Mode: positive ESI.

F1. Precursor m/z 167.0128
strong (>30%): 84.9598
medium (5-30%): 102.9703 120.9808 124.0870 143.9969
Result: Reads as inorganic or metal-containing ion. Retention time: 3.6 min.

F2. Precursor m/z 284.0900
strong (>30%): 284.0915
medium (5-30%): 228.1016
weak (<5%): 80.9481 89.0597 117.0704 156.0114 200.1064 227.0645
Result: Small ions: 117.0704 C9H9+, 89.0597 C4H9O2+. Retention time: 3.6 min.

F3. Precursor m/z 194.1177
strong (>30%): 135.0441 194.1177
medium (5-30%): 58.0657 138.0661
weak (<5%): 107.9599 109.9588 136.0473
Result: Likely formula C11H16NO2 ([M]+, ion C11H16NO2+). Retention time: 3.7 min.
Peak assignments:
  194.1177 = C11H16NO2+ (precursor)
  135.0441 = C8H7O2+
  58.0657 = C3H8N+
Ranked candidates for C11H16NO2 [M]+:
  (4-carboxyphenyl)methyl-trimethylazanium, C[N+](C)(C)Cc1ccc(C(=O)O)cc1, p=0.56
  (3-carboxyphenyl)methyl-trimethylazanium, C[N+](C)(C)Cc1cccc(C(=O)O)c1, p=0.06
  other, p=0.38

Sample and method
Mass spectrometer: Q Exactive
Preparation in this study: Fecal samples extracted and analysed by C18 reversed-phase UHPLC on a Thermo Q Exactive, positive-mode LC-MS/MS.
Run type: standard
Material: standard mix
Title: ONR MouseStudy
Accession: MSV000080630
